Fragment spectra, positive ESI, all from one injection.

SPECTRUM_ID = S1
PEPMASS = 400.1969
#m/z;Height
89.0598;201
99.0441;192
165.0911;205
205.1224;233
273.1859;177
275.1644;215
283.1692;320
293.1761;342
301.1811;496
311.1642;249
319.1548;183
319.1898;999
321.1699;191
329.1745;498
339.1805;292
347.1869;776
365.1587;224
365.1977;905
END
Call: Likely formula C19H26O8 ([M+NH4]+, ion C19H30NO8+). tR 6.1 min.

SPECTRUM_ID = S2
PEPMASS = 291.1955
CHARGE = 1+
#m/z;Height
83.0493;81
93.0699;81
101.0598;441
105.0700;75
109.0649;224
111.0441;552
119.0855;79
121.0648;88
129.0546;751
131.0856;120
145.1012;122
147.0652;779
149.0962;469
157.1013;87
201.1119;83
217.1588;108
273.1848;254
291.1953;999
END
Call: The ion is C18H27O3+. tR 6.1 min.
Assigned peaks: 83.0493 = C5H7O+; 93.0699 = C7H9+; 101.0598 = C5H9O2+; 105.0700 = C8H9+; 109.0649 = C7H9O+; 111.0441 = C6H7O2+; 119.0855 = C9H11+; 121.0648 = C8H9O+; 129.0546 = C6H9O3+; 131.0856 = C10H11+; 145.1012 = C11H13+; 149.0962 = C10H13O+; 157.1013 = C12H13+; 217.1588 = C15H21O+ (loss of C3H6O2); 273.1848 = C18H25O2+ (loss of H2O); 291.1953 = precursor

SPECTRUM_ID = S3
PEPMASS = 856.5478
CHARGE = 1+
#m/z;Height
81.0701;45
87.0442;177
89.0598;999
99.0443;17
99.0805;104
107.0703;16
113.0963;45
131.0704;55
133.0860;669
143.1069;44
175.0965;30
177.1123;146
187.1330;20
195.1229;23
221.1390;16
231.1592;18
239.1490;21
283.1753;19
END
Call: Ion formula probably C38H82NO19+. Likely class: Organooxygen compounds. tR 6.2 min.
Assigned peaks: 81.0701 = C6H9+; 87.0442 = C4H7O2+; 89.0598 = C4H9O2+; 99.0805 = C6H11O+; 113.0963 = C7H13O+; 131.0704 = C6H11O3+; 133.0860 = C6H13O3+; 143.1069 = C8H15O2+; 177.1123 = C8H17O4+
Structure candidates for C38H78O19 [M+NH4]+, most likely first: CCC(CO)(COCCOCCOCCOCCOCCOCCOCCOCCO)COCCOCCOCCOCCOCCOCCOCCOCCO (in silico), p=8%; OCCOCCOCCOCCOCCOCCOCCOCCOCCCCOCCOCCOCCOCCOCCOCCOCCOCCOCCO, p=4%; none of these, p=88%

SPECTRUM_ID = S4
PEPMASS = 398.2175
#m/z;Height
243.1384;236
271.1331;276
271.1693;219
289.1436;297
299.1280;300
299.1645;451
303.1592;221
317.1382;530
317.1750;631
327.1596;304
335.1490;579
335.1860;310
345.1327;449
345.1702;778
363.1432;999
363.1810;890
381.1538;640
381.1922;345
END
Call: Likely formula C20H28O7 ([M+NH4]+, ion C20H32NO7+). tR 6.2 min.
Assigned peaks: 271.1331 = C17H19O3+; 271.1693 = C18H23O2+; 289.1436 = C17H21O4+; 299.1280 = C18H19O4+ (loss of C2H13NO3); 299.1645 = C19H23O3+ (loss of CH9NO4); 303.1592 = C18H23O4+ (loss of C2H9NO3); 317.1382 = C18H21O5+ (loss of C2H11NO2); 317.1750 = C19H25O4+ (loss of CH7NO3); 327.1596 = C20H23O4+ (loss of H9NO3); 335.1490 = C18H23O6+ (loss of C2H9NO); 335.1860 = C19H27O5+ (loss of CH5NO2); 345.1702 = C20H25O5+ (loss of 2 H2O + NH3); 363.1810 = C20H27O6+ (loss of H2O + NH3); 381.1922 = C20H29O7+ (loss of NH3)

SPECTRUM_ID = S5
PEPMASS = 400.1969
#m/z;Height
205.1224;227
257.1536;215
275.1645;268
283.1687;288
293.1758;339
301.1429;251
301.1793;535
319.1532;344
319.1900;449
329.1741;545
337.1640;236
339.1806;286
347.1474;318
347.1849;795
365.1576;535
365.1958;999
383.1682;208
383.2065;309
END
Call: Likely formula C19H26O8 ([M+NH4]+, ion C19H30NO8+). tR 6.3 min.

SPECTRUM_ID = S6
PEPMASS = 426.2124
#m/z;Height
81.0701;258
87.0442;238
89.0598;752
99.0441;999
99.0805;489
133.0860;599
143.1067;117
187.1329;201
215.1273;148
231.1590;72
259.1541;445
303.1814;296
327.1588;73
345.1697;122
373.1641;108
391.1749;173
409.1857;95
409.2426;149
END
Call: Likely formula C21H28O8 ([M+NH4]+, ion C21H32NO8+). tR 6.3 min.
Assigned peaks: 81.0701 = C6H9+; 87.0442 = C4H7O2+; 89.0598 = C4H9O2+; 99.0441 = C5H7O2+; 99.0805 = C6H11O+; 133.0860 = C6H13O3+; 143.1067 = C8H15O2+; 187.1329 = C10H19O3+; 215.1273 = C11H19O4+; 231.1590 = C12H23O4+; 259.1541 = C13H23O5+; 303.1814 = C15H27O6+; 327.1588 = C20H23O4+ (loss of CH9NO4); 345.1697 = C20H25O5+ (loss of CH7NO3); 373.1641 = C21H25O6+ (loss of 2 H2O + NH3); 391.1749 = C21H27O7+ (loss of H2O + NH3); 409.1857 = C21H29O8+ (loss of NH3)

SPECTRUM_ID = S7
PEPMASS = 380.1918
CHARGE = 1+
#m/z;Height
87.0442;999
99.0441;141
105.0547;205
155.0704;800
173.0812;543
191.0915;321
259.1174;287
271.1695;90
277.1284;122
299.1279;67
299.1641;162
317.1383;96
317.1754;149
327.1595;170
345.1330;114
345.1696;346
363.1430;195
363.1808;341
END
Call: Tentatively CC(O)CC(=O)OC(C)CC(=O)OC(C)CC(=O)OC(C)CC(=O)O (C16H26O9, [M+NH4]+). tR 6.4 min.
Assigned peaks: 87.0442 = C4H7O2+; 99.0441 = C5H7O2+; 105.0547 = C4H9O3+; 155.0704 = C8H11O3+; 173.0812 = C8H13O4+; 191.0915 = C8H15O5+; 259.1174 = C12H19O6+; 277.1284 = C12H21O7+
Structure candidates for C16H26O9 [M+NH4]+, most likely first: CC(O)CC(=O)OC(C)CC(=O)OC(C)CC(=O)OC(C)CC(=O)O, p=68%; none of these, p=32%

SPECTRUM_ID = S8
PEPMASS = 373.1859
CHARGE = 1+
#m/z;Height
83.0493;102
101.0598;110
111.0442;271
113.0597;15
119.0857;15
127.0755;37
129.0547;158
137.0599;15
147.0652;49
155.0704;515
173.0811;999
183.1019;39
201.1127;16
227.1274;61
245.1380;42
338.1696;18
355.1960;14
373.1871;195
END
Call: Likely formula C18H28O8 ([M+H]+, ion C18H29O8+). tR 6.5 min.
Assigned peaks: 83.0493 = C5H7O+; 101.0598 = C5H9O2+; 111.0442 = C6H7O2+; 129.0547 = C6H9O3+; 147.0652 = C6H11O4+; 155.0704 = C8H11O3+; 173.0811 = C8H13O4+; 227.1274 = C12H19O4+; 245.1380 = C12H21O5+; 373.1871 = precursor
Structure candidates for C18H28O8 [M+H]+, most likely first: O=C1CCCCC(=O)OCCOC(=O)CCCCC(=O)OCCCCO1 (in silico), p=12%; O=C1CCCCC(=O)OCCCCOC(=O)CCC(=O)OCCCCO1 (in silico), p=3%; none of these, p=85%

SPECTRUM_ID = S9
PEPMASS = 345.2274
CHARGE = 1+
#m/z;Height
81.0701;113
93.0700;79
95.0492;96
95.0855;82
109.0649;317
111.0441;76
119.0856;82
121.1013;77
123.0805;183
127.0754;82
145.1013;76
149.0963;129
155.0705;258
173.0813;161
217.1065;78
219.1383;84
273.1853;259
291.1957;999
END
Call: [M+H]+ of C18H32O6; a weak lead is delta14-9-PhytoF, CCC(O)C=CC(O)C1CC(O)C(CCCCCCCC(=O)O)O1 or something close to it. tR 6.5 min.
Assigned peaks: 81.0701 = C6H9+; 93.0700 = C7H9+; 95.0492 = C6H7O+; 95.0855 = C7H11+; 109.0649 = C7H9O+; 111.0441 = C6H7O2+; 119.0856 = C9H11+; 121.1013 = C9H13+; 123.0805 = C8H11O+; 127.0754 = C7H11O2+; 145.1013 = C11H13+; 149.0963 = C10H13O+; 155.0705 = C8H11O3+; 173.0813 = C8H13O4+; 217.1065 = C10H17O5+; 273.1853 = C18H25O2+ (loss of H8O4); 291.1957 = C18H27O3+ (loss of 3 H2O)
Structure candidates for C18H32O6 [M+H]+, most likely first: delta14-9-PhytoF, CCC(O)C=CC(O)C1CC(O)C(CCCCCCCC(=O)O)O1, p=8%; FA 18:2+4O, CCC(O)C1CC(O)C(C=CC(O)CCCCCCCC(=O)O)O1, p=5%; delta14-10-PhytoF, CCC(O)C=CC1OC(C(O)CCCCCCCC(=O)O)CC1O, p=4%; none of these, p=83%

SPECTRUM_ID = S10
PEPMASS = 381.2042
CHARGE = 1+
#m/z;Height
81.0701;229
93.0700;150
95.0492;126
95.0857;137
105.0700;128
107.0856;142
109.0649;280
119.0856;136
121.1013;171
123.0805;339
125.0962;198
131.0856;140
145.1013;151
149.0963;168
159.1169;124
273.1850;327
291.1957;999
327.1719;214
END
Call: Mass differences fit 3 H2O to 327.1719. By mass alone: 159.1169 C12H15+, 149.0963 C10H13O+, 145.1013 C11H13+, 131.0856 C10H11+, 125.0962 C8H13O+, 123.0805 C8H11O+, 121.1013 C9H13+, 119.0856 C9H11+, 109.0649 C7H9O+, 107.0856 C8H11+, 105.0700 C8H9+, 95.0857 C7H11+, 95.0492 C6H7O+, 93.0700 C7H9+, 81.0701 C6H9+. tR 6.6 min.

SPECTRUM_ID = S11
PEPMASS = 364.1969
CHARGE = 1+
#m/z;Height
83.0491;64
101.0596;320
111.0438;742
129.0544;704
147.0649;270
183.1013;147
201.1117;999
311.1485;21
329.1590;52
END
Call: [M+NH4]+ of C16H26O8; a weak lead is 6-[4-(5-carboxypentanoyloxy)butoxy]-6-oxohexanoic acid, O=C(O)CCCCC(=O)OCCCCOC(=O)CCCCC(=O)O or something close to it. Likely class: Carboxylic acids and derivatives. tR 6.6 min.
Assigned peaks: 83.0491 = C5H7O+; 101.0596 = C5H9O2+; 111.0438 = C6H7O2+; 129.0544 = C6H9O3+; 147.0649 = C6H11O4+; 183.1013 = C10H15O3+; 201.1117 = C10H17O4+; 329.1590 = C16H25O7+ (loss of H2O + NH3)
Structure candidates for C16H26O8 [M+NH4]+, most likely first: 6-[4-(5-carboxypentanoyloxy)butoxy]-6-oxohexanoic acid, O=C(O)CCCCC(=O)OCCCCOC(=O)CCCCC(=O)O, p=41%; 6-[3-(5-carboxypentanoyloxy)butoxy]-6-oxohexanoic acid, CC(CCOC(=O)CCCCC(=O)O)OC(=O)CCCCC(=O)O, p=15%; none of these, p=44%

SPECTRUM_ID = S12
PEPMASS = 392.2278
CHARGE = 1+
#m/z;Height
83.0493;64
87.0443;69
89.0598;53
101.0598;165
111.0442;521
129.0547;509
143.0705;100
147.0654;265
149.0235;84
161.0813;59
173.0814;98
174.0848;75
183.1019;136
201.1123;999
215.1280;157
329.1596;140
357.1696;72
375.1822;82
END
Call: [M+NH4]+ of C18H30O8; a weak lead is 6-[6-(5-carboxypentanoyloxy)hexoxy]-6-oxohexanoic acid, O=C(O)CCCCC(=O)OCCCCCCOC(=O)CCCCC(=O)O or something close to it. Likely class: Carboxylic acids and derivatives. tR 6.6 min.
Assigned peaks: 83.0493 = C5H7O+; 87.0443 = C4H7O2+; 89.0598 = C4H9O2+; 101.0598 = C5H9O2+; 111.0442 = C6H7O2+; 129.0547 = C6H9O3+; 143.0705 = C7H11O3+; 147.0654 = C6H11O4+; 149.0235 = C8H5O3+; 161.0813 = C7H13O4+; 173.0814 = C8H13O4+; 183.1019 = C10H15O3+; 201.1123 = C10H17O4+; 215.1280 = C11H19O4+; 329.1596 = C16H25O7+ (loss of C2H9NO)
Structure candidates for C18H30O8 [M+NH4]+, most likely first: 6-[6-(5-carboxypentanoyloxy)hexoxy]-6-oxohexanoic acid, O=C(O)CCCCC(=O)OCCCCCCOC(=O)CCCCC(=O)O, p=11%; CCOC(=O)CCCCC(=O)OCCCCOC(=O)CCCCC(=O)O (in silico), p=5%; none of these, p=84%

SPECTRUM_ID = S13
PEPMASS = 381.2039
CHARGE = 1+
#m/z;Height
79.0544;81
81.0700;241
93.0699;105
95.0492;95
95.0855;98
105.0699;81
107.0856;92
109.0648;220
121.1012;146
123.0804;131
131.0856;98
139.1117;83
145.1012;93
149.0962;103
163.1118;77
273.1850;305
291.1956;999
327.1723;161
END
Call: Ion formula probably C22H30NaO4+. This ion alone may not settle the call. tR 6.8 min.
Assigned peaks: 79.0544 = C6H7+; 81.0700 = C6H9+; 93.0699 = C7H9+; 95.0492 = C6H7O+; 95.0855 = C7H11+; 105.0699 = C8H9+; 107.0856 = C8H11+; 109.0648 = C7H9O+; 121.1012 = C9H13+; 123.0804 = C8H11O+; 131.0856 = C10H11+; 139.1117 = C9H15O+; 145.1012 = C11H13+; 149.0962 = C10H13O+; 163.1118 = C11H15O+; 273.1850 = C18H25O2+; 291.1956 = C18H27O3+ (loss of C4H3NaO)

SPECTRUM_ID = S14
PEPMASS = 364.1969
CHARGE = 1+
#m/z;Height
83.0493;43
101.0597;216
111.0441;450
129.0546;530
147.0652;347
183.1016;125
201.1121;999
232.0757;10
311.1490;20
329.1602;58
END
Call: [M+NH4]+ of C16H26O8; a weak lead is 6-[4-(5-carboxypentanoyloxy)butoxy]-6-oxohexanoic acid, O=C(O)CCCCC(=O)OCCCCOC(=O)CCCCC(=O)O or something close to it. Likely class: Carboxylic acids and derivatives. tR 6.8 min.
Assigned peaks: 83.0493 = C5H7O+; 101.0597 = C5H9O2+; 111.0441 = C6H7O2+; 129.0546 = C6H9O3+; 147.0652 = C6H11O4+; 183.1016 = C10H15O3+; 201.1121 = C10H17O4+; 329.1602 = C16H25O7+ (loss of H2O + NH3)
Structure candidates for C16H26O8 [M+NH4]+, most likely first: 6-[4-(5-carboxypentanoyloxy)butoxy]-6-oxohexanoic acid, O=C(O)CCCCC(=O)OCCCCOC(=O)CCCCC(=O)O, p=41%; 6-[3-(5-carboxypentanoyloxy)butoxy]-6-oxohexanoic acid, CC(CCOC(=O)CCCCC(=O)O)OC(=O)CCCCC(=O)O, p=15%; none of these, p=44%

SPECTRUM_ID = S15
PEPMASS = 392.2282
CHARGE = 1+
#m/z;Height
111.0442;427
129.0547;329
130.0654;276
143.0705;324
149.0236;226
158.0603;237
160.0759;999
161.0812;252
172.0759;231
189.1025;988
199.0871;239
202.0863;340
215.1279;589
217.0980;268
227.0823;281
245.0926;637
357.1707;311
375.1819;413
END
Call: Ion formula probably C18H34NO8+. tR 6.9 min.
Assigned peaks: 111.0442 = C6H7O2+; 129.0547 = C6H9O3+; 143.0705 = C7H11O3+; 149.0236 = C8H5O3+; 158.0603 = C10H8NO+; 160.0759 = C10H10NO+; 172.0759 = C11H10NO+; 202.0863 = C12H12NO2+; 215.1279 = C11H19O4+

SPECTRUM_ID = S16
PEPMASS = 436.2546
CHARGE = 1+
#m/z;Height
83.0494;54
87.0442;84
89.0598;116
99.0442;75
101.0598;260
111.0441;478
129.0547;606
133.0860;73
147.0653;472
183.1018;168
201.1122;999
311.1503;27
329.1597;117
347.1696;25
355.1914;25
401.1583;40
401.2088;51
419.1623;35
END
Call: Tentatively (AA-BD)2 linear, O=C(O)CCCCC(=O)OCCCCOC(=O)CCCCC(=O)OCCCCO (C20H34O9, [M+NH4]+). Likely class: Hydroxy acids and derivatives. tR 6.9 min.
Assigned peaks: 83.0494 = C5H7O+; 87.0442 = C4H7O2+; 89.0598 = C4H9O2+; 99.0442 = C5H7O2+; 101.0598 = C5H9O2+; 111.0441 = C6H7O2+; 129.0547 = C6H9O3+; 133.0860 = C6H13O3+; 147.0653 = C6H11O4+; 183.1018 = C10H15O3+; 201.1122 = C10H17O4+
Structure candidates for C20H34O9 [M+NH4]+, most likely first: (AA-BD)2 linear, O=C(O)CCCCC(=O)OCCCCOC(=O)CCCCC(=O)OCCCCO, p=61%; none of these, p=39%

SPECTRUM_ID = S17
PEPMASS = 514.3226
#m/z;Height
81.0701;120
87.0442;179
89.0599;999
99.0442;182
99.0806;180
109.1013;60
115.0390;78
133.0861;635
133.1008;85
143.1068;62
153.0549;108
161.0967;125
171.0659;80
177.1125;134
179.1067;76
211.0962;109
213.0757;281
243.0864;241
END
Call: Ion formula probably C23H48NO11+. tR 6.9 min.
Assigned peaks: 81.0701 = C6H9+; 87.0442 = C4H7O2+; 89.0599 = C4H9O2+; 99.0442 = C5H7O2+; 99.0806 = C6H11O+; 109.1013 = C8H13+; 115.0390 = C5H7O3+; 133.0861 = C6H13O3+; 133.1008 = C10H13+; 143.1068 = C8H15O2+; 153.0549 = C8H9O3+; 161.0967 = C11H13O+; 171.0659 = C8H11O4+; 177.1125 = C8H17O4+; 179.1067 = C11H15O2+; 211.0962 = C11H15O4+; 213.0757 = C10H13O5+; 243.0864 = C11H15O6+
Structure candidates for C23H44O11 [M+NH4]+, most likely first: C#CCOCCOCCOCCOCCOCCOCCOCCOCCOCCOCCO, p=20%; none of these, p=80%

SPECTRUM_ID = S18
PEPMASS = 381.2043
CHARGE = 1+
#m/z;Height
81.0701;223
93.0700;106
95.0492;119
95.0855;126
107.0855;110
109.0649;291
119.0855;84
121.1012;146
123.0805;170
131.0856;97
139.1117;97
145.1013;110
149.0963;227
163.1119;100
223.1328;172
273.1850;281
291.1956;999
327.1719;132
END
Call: Mass differences fit 3 H2O to 327.1719. By mass alone: 163.1119 C11H15O+, 149.0963 C10H13O+, 145.1013 C11H13+, 139.1117 C9H15O+, 131.0856 C10H11+, 123.0805 C8H11O+, 121.1012 C9H13+, 119.0855 C9H11+, 109.0649 C7H9O+, 107.0855 C8H11+, 95.0855 C7H11+, 95.0492 C6H7O+, 93.0700 C7H9+, 81.0701 C6H9+. tR 6.9 min.

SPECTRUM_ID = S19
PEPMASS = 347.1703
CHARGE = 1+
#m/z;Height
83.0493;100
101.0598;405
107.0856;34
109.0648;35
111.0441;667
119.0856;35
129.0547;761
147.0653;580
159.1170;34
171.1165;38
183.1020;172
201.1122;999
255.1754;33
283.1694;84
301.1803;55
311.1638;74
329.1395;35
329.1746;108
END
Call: Likely formula C16H26O8 ([M+H]+, ion C16H27O8+). tR 6.9 min.
Assigned peaks: 83.0493 = C5H7O+; 101.0598 = C5H9O2+; 111.0441 = C6H7O2+; 129.0547 = C6H9O3+; 147.0653 = C6H11O4+; 183.1020 = C10H15O3+; 201.1122 = C10H17O4+
Structure candidates for C16H26O8 [M+H]+, most likely first: 6-[4-(5-carboxypentanoyloxy)butoxy]-6-oxohexanoic acid, O=C(O)CCCCC(=O)OCCCCOC(=O)CCCCC(=O)O, p=41%; 6-[3-(5-carboxypentanoyloxy)butoxy]-6-oxohexanoic acid, CC(CCOC(=O)CCCCC(=O)O)OC(=O)CCCCC(=O)O, p=15%; CC(COC(=O)CCCCC(=O)O)COC(=O)CCCCC(=O)O, p=5%; none of these, p=39%

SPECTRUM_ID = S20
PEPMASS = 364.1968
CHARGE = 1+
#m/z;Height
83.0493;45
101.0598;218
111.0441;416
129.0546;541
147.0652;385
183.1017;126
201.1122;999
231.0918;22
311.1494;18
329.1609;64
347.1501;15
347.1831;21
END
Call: [M+NH4]+ of C16H26O8; a weak lead is 6-[4-(5-carboxypentanoyloxy)butoxy]-6-oxohexanoic acid, O=C(O)CCCCC(=O)OCCCCOC(=O)CCCCC(=O)O or something close to it. tR 6.9 min.
Assigned peaks: 83.0493 = C5H7O+; 101.0598 = C5H9O2+; 111.0441 = C6H7O2+; 129.0546 = C6H9O3+; 147.0652 = C6H11O4+; 183.1017 = C10H15O3+; 201.1122 = C10H17O4+
Structure candidates for C16H26O8 [M+NH4]+, most likely first: 6-[4-(5-carboxypentanoyloxy)butoxy]-6-oxohexanoic acid, O=C(O)CCCCC(=O)OCCCCOC(=O)CCCCC(=O)O, p=41%; 6-[3-(5-carboxypentanoyloxy)butoxy]-6-oxohexanoic acid, CC(CCOC(=O)CCCCC(=O)O)OC(=O)CCCCC(=O)O, p=15%; none of these, p=44%

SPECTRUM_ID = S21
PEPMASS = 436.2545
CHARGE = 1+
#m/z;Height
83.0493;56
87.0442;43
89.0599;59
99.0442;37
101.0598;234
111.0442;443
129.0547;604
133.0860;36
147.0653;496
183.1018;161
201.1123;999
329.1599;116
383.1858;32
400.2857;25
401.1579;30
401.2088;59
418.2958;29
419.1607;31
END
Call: Tentatively (AA-BD)2 linear, O=C(O)CCCCC(=O)OCCCCOC(=O)CCCCC(=O)OCCCCO (C20H34O9, [M+NH4]+). Likely class: Hydroxy acids and derivatives. tR 7.0 min.
Assigned peaks: 83.0493 = C5H7O+; 87.0442 = C4H7O2+; 89.0599 = C4H9O2+; 101.0598 = C5H9O2+; 111.0442 = C6H7O2+; 129.0547 = C6H9O3+; 147.0653 = C6H11O4+; 183.1018 = C10H15O3+; 201.1123 = C10H17O4+
Structure candidates for C20H34O9 [M+NH4]+, most likely first: (AA-BD)2 linear, O=C(O)CCCCC(=O)OCCCCOC(=O)CCCCC(=O)OCCCCO, p=61%; none of these, p=39%

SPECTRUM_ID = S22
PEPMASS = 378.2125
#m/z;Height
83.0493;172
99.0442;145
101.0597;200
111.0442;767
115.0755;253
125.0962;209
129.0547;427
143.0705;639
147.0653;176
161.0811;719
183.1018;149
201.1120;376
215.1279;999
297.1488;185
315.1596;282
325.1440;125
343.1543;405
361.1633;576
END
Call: [M+NH4]+ of C17H28O8; a weak lead is 9-[2-(5-carboxypentanoyloxy)ethoxy]-9-oxononanoic acid, O=C(O)CCCCCCCC(=O)OCCOC(=O)CCCCC(=O)O or something close to it. tR 7.0 min.
Assigned peaks: 83.0493 = C5H7O+; 99.0442 = C5H7O2+; 101.0597 = C5H9O2+; 111.0442 = C6H7O2+; 115.0755 = C6H11O2+; 125.0962 = C8H13O+; 129.0547 = C6H9O3+; 143.0705 = C7H11O3+; 147.0653 = C6H11O4+; 161.0811 = C7H13O4+; 183.1018 = C10H15O3+; 201.1120 = C10H17O4+; 215.1279 = C11H19O4+

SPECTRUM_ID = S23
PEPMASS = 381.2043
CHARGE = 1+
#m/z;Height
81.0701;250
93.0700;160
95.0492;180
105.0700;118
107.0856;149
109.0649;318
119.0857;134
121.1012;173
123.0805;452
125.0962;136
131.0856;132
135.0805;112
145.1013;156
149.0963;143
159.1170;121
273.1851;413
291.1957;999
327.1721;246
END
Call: Ion formula probably C22H30NaO4+. This ion alone may not settle the call. tR 7.0 min.
Assigned peaks: 81.0701 = C6H9+; 93.0700 = C7H9+; 95.0492 = C6H7O+; 105.0700 = C8H9+; 107.0856 = C8H11+; 109.0649 = C7H9O+; 119.0857 = C9H11+; 121.1012 = C9H13+; 123.0805 = C8H11O+; 125.0962 = C8H13O+; 131.0856 = C10H11+; 135.0805 = C9H11O+; 145.1013 = C11H13+; 149.0963 = C10H13O+; 159.1170 = C12H15+; 273.1851 = C18H25O2+; 291.1957 = C18H27O3+ (loss of C4H3NaO)

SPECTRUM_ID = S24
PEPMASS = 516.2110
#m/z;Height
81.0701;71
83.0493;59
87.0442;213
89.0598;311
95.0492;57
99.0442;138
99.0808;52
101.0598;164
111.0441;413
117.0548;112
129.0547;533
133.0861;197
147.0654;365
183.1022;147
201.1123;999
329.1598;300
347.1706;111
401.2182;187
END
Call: Likely formula C20H34O12S ([M+NH4]+, ion C20H38NO12S+). tR 7.0 min.
Assigned peaks: 81.0701 = C6H9+; 83.0493 = C5H7O+; 87.0442 = C4H7O2+; 89.0598 = C4H9O2+; 95.0492 = C6H7O+; 99.0442 = C5H7O2+; 99.0808 = C6H11O+; 101.0598 = C5H9O2+; 111.0441 = C6H7O2+; 117.0548 = C5H9O3+; 129.0547 = C6H9O3+; 133.0861 = C6H13O3+; 147.0654 = C6H11O4+; 183.1022 = C10H15O3+; 201.1123 = C10H17O4+; 329.1598 = C16H25O7+; 347.1706 = C16H27O8+

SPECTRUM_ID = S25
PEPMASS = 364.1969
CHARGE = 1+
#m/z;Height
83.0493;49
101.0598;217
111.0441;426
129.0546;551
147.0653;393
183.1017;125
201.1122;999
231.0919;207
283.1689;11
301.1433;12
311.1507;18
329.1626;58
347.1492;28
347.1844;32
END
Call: [M+NH4]+ of C16H26O8; a weak lead is 6-[4-(5-carboxypentanoyloxy)butoxy]-6-oxohexanoic acid, O=C(O)CCCCC(=O)OCCCCOC(=O)CCCCC(=O)O or something close to it. Likely class: Carboxylic acids and derivatives. tR 7.0 min.
Assigned peaks: 83.0493 = C5H7O+; 101.0598 = C5H9O2+; 111.0441 = C6H7O2+; 129.0546 = C6H9O3+; 147.0653 = C6H11O4+; 183.1017 = C10H15O3+; 201.1122 = C10H17O4+
Structure candidates for C16H26O8 [M+NH4]+, most likely first: 6-[4-(5-carboxypentanoyloxy)butoxy]-6-oxohexanoic acid, O=C(O)CCCCC(=O)OCCCCOC(=O)CCCCC(=O)O, p=41%; 6-[3-(5-carboxypentanoyloxy)butoxy]-6-oxohexanoic acid, CC(CCOC(=O)CCCCC(=O)O)OC(=O)CCCCC(=O)O, p=15%; none of these, p=44%

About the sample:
Source given for the study: environmental samples
Instrument: Q Exactive
Study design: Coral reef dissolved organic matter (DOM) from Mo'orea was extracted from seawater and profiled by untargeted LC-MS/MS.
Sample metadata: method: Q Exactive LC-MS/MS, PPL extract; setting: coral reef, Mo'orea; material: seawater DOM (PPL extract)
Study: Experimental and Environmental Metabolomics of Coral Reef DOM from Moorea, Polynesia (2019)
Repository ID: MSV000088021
